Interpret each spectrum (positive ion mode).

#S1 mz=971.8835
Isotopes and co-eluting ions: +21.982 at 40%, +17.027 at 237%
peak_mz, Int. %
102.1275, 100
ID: Tentative composition C62H116NO6+. What was isolated is the M+1 isotope of that ion. Confidence 0.83. Retention 21.2 min. CE 30.

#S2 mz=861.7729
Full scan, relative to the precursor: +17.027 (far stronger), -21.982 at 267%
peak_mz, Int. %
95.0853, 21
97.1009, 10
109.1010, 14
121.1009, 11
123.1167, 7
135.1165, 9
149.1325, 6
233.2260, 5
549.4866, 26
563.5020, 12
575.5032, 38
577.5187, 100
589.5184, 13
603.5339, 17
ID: Tentative composition C54H102NO6+. Retention 21.2 min. CE 30.

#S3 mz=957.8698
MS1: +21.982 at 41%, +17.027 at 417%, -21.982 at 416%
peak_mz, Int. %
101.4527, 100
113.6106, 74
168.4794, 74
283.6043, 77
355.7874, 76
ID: Tentative composition C61H114NO6+. What was isolated is the M+1 isotope of that ion. Retention 21.2 min. CE 30.

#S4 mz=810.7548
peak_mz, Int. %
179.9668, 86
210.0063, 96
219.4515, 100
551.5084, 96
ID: Tentative composition C50H100NO6+. Much of the strong signal is not assigned to this ion. Retention 21.2 min. CE 30.

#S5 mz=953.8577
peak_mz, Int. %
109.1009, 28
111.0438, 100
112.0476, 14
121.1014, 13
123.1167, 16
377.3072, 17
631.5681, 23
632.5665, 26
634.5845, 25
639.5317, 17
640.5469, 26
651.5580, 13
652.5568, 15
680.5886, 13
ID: Fragments with one fitting formula: 123.1167 C9H15+, 121.1014 C9H13+, 111.0438 C6H7O2+, 109.1009 C8H13+. The spectrum may be mixed. Retention 21.2 min. CE 30.

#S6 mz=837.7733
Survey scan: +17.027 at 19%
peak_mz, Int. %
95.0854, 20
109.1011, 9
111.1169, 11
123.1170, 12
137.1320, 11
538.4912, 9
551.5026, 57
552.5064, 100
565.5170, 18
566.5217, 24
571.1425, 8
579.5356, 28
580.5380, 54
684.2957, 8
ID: Tentative composition C52H102NO6+. What was isolated is the M+1 isotope of that ion. Retention 21.2 min. CE 30.

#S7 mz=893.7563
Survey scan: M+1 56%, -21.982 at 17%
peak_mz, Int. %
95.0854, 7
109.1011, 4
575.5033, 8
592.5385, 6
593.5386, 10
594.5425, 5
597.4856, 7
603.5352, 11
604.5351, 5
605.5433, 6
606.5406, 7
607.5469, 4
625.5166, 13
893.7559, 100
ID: Likely formula C56H102O6 ([M+Na]+, ion C56H102NaO6+). Confidence 0.74. Retention 21.2 min. CE 30.
Peak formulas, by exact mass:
  893.7559 C56H102NaO6+ precursor
  603.5352 C39H71O4+
  575.5033 C37H67O4+
  109.1011 C8H13+
  95.0854 C7H11+

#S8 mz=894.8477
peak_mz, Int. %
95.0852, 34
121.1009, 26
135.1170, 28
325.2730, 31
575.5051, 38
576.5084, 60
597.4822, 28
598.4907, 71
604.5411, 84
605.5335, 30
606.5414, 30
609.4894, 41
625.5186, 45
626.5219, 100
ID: Tentative composition C56H112NO6+. Retention 21.2 min. CE 30.

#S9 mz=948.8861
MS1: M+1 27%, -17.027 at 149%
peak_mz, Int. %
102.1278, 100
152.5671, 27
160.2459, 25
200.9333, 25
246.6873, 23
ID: Tentative composition C60H116NO6+. What was isolated is the M+2 isotope of that ion. Retention 21.2 min. CE 30.

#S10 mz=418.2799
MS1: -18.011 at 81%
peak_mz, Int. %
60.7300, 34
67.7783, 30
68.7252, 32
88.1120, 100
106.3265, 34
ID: Tentative composition C21H40NO7+. This ion alone may not settle the call. Much of the strong signal is not assigned to this ion. Retention 21.2 min. CE 30.

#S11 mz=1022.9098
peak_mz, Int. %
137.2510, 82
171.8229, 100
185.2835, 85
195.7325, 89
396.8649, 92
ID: Tentative composition C64H121NNaO6+. This ion alone may not settle the call. Much of the strong signal is not assigned to this ion. Retention 21.2 min. CE 30.

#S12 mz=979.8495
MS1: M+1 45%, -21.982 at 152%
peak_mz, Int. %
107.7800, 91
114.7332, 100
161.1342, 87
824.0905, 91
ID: Tentative composition C63H112NO6+. What was isolated is the M+1 isotope of that ion. Retention 21.2 min. CE 30.

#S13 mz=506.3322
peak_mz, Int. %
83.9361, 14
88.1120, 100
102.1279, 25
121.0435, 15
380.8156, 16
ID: Fragments with one fitting formula: 102.1279 C6H16N+, 88.1120 C5H14N+. Formula candidates: C25H48NO9+ (56% of fragment height). Retention 21.2 min. CE 30.

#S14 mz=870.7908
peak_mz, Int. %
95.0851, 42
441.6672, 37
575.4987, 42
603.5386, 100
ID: Tentative composition C56H104NO5+. Retention 21.2 min. CE 30.

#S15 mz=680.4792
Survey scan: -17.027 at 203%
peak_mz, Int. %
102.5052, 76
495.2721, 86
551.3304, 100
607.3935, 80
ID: Ion formula C42H67NO4P+; adduct and structure open. This ion alone may not settle the call. Retention 21.2 min. CE 30.

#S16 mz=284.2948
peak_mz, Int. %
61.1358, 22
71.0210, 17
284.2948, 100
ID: Ion formula C18H38NO+; adduct and structure open. A better scan would help confirm this. Retention 21.2 min. CE 30.

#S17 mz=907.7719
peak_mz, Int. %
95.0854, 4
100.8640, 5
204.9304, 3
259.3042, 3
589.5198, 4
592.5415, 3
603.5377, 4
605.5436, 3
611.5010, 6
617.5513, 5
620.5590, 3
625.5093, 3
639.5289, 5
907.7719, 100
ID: Tentative composition C57H104NaO6+. Retention 21.2 min. CE 30.

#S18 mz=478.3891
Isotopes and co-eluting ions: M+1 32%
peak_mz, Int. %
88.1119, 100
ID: Ion formula C29H52NO4+; adduct and structure open. Confidence 0.97. Retention 21.2 min. CE 30.
Peak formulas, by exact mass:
  88.1119 C5H14N+

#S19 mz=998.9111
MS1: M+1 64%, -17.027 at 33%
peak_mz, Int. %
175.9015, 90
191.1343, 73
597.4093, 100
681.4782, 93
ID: Tentative composition C64H120NO6+. Much of the strong signal is not assigned to this ion. Retention 21.2 min. CE 30.

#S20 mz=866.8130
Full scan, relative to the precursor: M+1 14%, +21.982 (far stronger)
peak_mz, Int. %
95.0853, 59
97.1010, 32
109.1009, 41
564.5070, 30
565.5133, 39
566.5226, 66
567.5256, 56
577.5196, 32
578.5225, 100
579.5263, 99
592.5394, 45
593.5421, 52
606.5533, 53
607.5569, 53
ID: Fragments with one fitting formula: 109.1009 C8H13+, 97.1010 C7H13+, 95.0853 C7H11+. Retention 21.2 min. CE 30.

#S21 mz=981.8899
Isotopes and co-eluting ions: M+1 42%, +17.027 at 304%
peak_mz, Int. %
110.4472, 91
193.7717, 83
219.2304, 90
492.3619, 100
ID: Tentative composition C60H118NO8+. What was isolated is the M+1 isotope of that ion. Retention 21.2 min. CE 30.

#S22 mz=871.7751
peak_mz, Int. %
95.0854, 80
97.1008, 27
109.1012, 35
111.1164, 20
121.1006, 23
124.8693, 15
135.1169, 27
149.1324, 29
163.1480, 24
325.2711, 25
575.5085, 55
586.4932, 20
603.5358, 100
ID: Ion formula C56H103O6+; adduct and structure open. Likely class: Glycerolipids. Confidence 0.97. Retention 21.2 min. CE 30.
Peak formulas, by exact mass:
  586.4932 C38H66O4+•
  163.1480 C12H19+
  149.1324 C11H17+
  135.1169 C10H15+
  121.1006 C9H13+
  111.1164 C8H15+
  109.1012 C8H13+
  97.1008 C7H13+
  95.0854 C7H11+

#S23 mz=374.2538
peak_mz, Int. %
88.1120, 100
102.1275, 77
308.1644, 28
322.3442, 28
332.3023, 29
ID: Tentative composition C19H36NO6+. A better scan would help confirm this. Confidence 0.83. Retention 21.2 min. CE 30.
Peak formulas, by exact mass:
  102.1275 C6H16N+
  88.1120 C5H14N+

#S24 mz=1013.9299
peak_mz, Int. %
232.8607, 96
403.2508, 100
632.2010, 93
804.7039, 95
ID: Tentative composition C65H122NO6+. What was isolated is the M+1 isotope of that ion. Retention 21.2 min. CE 30.

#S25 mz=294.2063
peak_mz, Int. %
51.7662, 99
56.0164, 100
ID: Tentative composition C17H28NO3+. A better scan would help confirm this. Much of the strong signal is not assigned to this ion. Retention 21.2 min. CE 30.

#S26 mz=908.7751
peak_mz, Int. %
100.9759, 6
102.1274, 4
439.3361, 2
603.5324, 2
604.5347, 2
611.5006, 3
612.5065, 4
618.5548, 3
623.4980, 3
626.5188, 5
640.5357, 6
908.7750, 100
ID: Ion formula C57H104NaO6+; adduct and structure open. What was isolated is the M+1 isotope of that ion. The spectrum may be mixed. Retention 21.2 min. CE 30.

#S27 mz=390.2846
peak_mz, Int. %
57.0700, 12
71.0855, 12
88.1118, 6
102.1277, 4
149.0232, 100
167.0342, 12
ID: Fragments with one fitting formula: 88.1118 C5H14N+, 71.0855 C5H11+, 57.0700 C4H9+. Retention 21.2 min. CE 30.

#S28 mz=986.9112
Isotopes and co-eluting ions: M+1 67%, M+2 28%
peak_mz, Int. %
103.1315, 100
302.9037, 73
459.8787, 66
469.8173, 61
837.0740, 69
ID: Tentative composition C63H120NO6+. Much of the strong signal is not assigned to this ion. Retention 21.2 min. CE 30.

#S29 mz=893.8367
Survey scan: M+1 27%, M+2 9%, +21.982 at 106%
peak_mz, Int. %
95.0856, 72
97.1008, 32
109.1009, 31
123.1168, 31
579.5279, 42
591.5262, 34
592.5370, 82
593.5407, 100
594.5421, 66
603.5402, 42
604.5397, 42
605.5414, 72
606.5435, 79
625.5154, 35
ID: Ion formula C56H110NO6+; adduct and structure open. What was isolated is the M+1 isotope of that ion. Retention 21.2 min. CE 30.

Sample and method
Sample origin: Caenorhabditis elegans
Mass spectrometer: Thermo Orbitrap ID-X Tribrid
Genotype: osm-8(dr170) mutant
Medium: NGM plates with OP50, 51 mM NaCl
Time: day 1 adult
Method: positive mode lipidomics, C18
Material: whole worms (day 1 adults)
Run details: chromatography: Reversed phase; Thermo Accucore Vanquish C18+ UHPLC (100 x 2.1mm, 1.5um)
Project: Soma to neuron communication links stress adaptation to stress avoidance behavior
